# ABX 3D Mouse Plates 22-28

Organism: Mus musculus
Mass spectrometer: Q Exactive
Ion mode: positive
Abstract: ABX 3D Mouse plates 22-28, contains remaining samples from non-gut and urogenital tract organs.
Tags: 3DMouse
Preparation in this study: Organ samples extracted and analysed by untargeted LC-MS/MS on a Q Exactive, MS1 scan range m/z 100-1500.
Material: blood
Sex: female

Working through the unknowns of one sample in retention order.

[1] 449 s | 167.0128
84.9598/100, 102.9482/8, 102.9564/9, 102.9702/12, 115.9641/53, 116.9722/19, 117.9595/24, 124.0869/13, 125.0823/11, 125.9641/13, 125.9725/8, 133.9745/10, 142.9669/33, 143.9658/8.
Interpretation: Reads as inorganic or metal-containing ion.

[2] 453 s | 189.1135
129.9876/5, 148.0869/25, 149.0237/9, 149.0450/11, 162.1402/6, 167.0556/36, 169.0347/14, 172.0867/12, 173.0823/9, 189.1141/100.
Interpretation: Reads as siloxane background ion.

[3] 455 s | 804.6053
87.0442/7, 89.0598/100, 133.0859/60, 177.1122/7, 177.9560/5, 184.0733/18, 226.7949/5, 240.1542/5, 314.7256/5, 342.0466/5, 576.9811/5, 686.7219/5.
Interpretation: Low-mass fragments fit 133.0859 C6H13O3+, 89.0598 C4H9O2+, 87.0442 C4H7O2+. Commonly read as 133.0859 (polyethylene glycol unit), 89.0598 (polyethylene glycol unit), though other structures fit.
